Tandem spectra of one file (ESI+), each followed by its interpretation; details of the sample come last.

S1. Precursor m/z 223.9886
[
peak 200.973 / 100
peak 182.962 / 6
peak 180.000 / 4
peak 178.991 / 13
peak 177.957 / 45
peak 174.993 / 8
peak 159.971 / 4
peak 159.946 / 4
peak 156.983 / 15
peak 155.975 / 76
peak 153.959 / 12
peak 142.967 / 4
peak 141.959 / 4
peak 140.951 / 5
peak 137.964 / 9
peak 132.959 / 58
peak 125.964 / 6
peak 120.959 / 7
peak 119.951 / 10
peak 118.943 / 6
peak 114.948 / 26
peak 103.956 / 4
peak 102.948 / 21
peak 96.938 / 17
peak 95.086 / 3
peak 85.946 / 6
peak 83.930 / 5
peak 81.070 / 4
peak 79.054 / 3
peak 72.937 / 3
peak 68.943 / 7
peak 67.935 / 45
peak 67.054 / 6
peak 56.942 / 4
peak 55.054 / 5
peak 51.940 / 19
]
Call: Reads as inorganic or metal-containing ion. RT = 115 s Energy setting: 57.

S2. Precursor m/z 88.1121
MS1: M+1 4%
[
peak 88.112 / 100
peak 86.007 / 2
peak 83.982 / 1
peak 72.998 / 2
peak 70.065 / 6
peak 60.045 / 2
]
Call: Tentative composition C5H14N+. RT = 216 s Energy setting: 57.

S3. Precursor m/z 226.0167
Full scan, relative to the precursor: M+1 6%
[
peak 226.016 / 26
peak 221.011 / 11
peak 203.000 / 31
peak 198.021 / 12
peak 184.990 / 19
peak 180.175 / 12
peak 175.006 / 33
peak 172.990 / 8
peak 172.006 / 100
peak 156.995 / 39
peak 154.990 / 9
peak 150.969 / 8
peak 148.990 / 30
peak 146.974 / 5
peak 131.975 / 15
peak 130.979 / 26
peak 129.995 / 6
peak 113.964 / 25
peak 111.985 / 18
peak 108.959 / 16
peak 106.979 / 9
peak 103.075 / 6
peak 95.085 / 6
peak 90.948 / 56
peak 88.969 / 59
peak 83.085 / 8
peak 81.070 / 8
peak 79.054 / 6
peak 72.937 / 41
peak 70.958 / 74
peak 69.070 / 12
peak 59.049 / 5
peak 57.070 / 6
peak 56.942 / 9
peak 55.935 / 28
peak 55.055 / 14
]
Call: Likely iron adduct ion: FeC8H12NO3+. RT = 76 s Energy setting: 57.

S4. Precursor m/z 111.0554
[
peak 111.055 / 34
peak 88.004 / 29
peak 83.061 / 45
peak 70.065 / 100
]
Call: Ion C5H7N2O+, likely [M+H]+ of C5H6N2O; structure open. The spectrum may be mixed. RT = 91 s Energy setting: 57.

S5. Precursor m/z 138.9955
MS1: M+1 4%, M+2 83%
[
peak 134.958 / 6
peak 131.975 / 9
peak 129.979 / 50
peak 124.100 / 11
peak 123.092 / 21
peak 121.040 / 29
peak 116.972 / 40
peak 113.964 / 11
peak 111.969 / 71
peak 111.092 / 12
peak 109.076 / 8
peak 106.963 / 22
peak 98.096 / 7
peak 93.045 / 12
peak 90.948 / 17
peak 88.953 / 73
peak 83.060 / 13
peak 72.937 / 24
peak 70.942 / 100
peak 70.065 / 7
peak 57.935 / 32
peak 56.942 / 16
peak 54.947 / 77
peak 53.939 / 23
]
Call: Reads as inorganic or metal-containing ion. RT = 270 s Energy setting: 57.

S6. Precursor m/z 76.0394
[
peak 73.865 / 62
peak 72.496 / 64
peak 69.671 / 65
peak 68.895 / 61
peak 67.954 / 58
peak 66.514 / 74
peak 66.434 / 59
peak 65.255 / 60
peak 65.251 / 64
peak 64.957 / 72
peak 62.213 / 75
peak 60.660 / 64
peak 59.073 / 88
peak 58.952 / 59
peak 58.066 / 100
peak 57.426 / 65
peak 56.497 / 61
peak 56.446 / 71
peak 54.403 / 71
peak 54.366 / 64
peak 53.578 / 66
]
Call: Tentative composition C2H6NO2+. Much of the strong signal is not assigned to this ion. RT = 177 s Energy setting: 57.

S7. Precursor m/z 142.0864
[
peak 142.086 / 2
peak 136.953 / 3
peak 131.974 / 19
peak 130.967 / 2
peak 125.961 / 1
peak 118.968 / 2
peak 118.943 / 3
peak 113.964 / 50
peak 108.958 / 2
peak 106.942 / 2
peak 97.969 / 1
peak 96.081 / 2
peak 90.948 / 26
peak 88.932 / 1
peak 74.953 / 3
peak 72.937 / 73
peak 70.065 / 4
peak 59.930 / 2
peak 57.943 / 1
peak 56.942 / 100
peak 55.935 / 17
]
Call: Tentative composition C7H12NO2+. Much of the strong signal is not assigned to this ion. The spectrum may be mixed. RT = 190 s Energy setting: 57.

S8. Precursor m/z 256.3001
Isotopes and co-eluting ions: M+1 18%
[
peak 256.300 / 100 [C17H38N+ (precursor)]
peak 71.085 / 1 [C5H11+]
peak 64.076 / 1
peak 64.072 / 1
peak 60.081 / 14 [C3H10N+]
peak 58.065 / 2 [C3H8N+]
peak 57.070 / 3 [C4H9+]
]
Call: Likely Trimethyltetradecylammonium, CCCCCCCCCCCCCC[N+](C)(C)C or a close isomer (C17H38N, [M]+). Likely class: Organonitrogen compounds. RT = 67 s Energy setting: 57.
Ranked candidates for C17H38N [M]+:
- 0.47 Trimethyltetradecylammonium, CCCCCCCCCCCCCC[N+](C)(C)C
- 0.53 not listed

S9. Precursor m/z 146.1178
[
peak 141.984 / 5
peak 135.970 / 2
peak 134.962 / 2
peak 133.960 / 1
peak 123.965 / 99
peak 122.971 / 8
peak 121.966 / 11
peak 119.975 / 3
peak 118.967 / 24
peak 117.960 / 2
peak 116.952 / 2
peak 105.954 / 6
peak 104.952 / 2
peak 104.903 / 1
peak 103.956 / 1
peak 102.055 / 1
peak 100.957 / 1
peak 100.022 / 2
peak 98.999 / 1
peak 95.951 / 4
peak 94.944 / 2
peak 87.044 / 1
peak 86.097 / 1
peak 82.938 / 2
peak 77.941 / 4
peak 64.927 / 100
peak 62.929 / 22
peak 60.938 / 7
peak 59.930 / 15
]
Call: Tentative composition C7H16NO2+. Much of the strong signal is not assigned to this ion. The spectrum may be mixed. RT = 182 s Energy setting: 57.

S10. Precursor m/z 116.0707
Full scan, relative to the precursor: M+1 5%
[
peak 116.071 / 10 [C5H10NO2+ (precursor)]
peak 104.906 / 1
peak 77.083 / 1
peak 74.097 / 7
peak 72.081 / 15 [C4H10N+ loss of CO2]
peak 71.069 / 1
peak 70.065 / 100 [C4H8N+ loss of CH2O2]
peak 68.050 / 1
]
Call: Likely Proline, O=C(O)C1CCCN1 or a close isomer (C5H9NO2, [M+H]+). Likely class: Carboxylic acids and derivatives. RT = 246 s Energy setting: 57.
Ranked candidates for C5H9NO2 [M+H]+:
- 0.39 Proline, O=C(O)C1CCCN1
- 0.03 2-(prop-1-enylamino)acetic acid, CC=CNCC(=O)O
- 0.58 not listed

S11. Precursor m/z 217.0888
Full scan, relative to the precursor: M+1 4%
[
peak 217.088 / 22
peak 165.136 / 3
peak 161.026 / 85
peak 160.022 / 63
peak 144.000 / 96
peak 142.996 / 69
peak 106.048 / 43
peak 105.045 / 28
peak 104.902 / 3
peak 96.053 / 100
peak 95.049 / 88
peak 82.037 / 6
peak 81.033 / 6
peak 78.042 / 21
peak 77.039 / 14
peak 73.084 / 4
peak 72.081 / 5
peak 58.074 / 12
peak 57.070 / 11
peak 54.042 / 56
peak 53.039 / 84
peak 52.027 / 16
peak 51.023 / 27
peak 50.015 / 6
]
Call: Likely magnesium adduct ion: MgC4H16N3O4Na+. RT = 110 s Energy setting: 57.

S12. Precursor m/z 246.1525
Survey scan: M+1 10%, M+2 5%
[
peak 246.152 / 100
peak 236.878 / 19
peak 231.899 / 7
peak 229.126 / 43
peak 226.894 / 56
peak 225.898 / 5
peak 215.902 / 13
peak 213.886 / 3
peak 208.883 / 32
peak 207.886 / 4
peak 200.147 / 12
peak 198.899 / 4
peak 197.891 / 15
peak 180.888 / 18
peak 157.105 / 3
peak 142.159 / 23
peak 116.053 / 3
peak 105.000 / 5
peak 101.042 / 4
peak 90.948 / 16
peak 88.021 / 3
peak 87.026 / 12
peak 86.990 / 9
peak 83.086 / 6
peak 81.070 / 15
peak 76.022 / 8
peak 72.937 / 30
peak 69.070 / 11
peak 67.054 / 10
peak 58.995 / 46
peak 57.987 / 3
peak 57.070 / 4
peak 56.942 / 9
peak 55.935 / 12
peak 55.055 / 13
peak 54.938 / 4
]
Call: Losses from the precursor: NH3 to 229.126, CH2O2 to 200.147. Low-mass fragments fit 142.159 C9H20N+, 83.086 C6H11+, 81.070 C6H9+, 69.070 C5H9+, 67.054 C5H7+, 57.070 C4H9+, 55.055 C4H7+. RT = 114 s Energy setting: 57.

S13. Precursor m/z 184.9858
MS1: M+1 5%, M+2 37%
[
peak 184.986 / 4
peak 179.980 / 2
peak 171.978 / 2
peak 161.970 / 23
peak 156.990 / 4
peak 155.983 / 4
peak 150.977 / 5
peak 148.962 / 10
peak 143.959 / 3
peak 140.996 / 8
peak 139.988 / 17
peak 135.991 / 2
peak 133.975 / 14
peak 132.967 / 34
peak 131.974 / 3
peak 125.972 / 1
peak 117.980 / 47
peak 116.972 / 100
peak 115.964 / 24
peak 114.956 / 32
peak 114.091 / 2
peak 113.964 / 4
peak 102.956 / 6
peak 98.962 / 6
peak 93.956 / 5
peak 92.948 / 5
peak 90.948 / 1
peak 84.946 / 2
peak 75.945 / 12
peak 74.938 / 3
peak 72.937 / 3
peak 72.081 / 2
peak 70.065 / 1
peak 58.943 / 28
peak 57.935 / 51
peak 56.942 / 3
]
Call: Reads as inorganic or metal-containing ion. RT = 207 s Energy setting: 57.

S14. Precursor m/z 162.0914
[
peak 162.091 / 100 [C10H12NO+ (precursor)]
peak 144.055 / 16
peak 135.044 / 47
peak 133.029 / 27
peak 129.876 / 14
peak 116.973 / 17
peak 111.969 / 24
peak 105.045 / 24
peak 100.112 / 34
peak 95.049 / 85 [C6H7O+ loss of C4H5N]
peak 92.026 / 61 [C6H4O+•]
peak 91.054 / 43 [C7H7+ loss of C3H5NO]
peak 88.952 / 16
peak 79.054 / 23 [C6H7+ loss of C4H5NO]
peak 77.039 / 20 [C6H5+ loss of C4H7NO]
peak 72.081 / 75
peak 55.054 / 15 [C4H7+]
peak 53.039 / 69 [C4H5+]
peak 51.023 / 16 [C4H3+]
]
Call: Tentative composition C10H12NO+. The spectrum may be mixed. RT = 67 s Energy setting: 57.

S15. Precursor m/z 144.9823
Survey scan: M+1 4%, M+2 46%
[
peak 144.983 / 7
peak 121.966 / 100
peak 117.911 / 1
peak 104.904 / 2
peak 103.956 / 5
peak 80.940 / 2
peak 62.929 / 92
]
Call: Reads as inorganic or metal-containing ion. RT = 154 s Energy setting: 57.

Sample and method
Source given for the study: Eggerthella lenta
Mass spectrometer: Thermo Q Exactive HF hybrid Orbitrap
This injection: material: Bacterial culture supernatant; chromatography: HILIC; ACQUITY UPLC BEH Amide (150 x 2.1mm,1.7um); time point: TP3; arg group: R; time: 44; sample: R_c_TP3i_3
Study: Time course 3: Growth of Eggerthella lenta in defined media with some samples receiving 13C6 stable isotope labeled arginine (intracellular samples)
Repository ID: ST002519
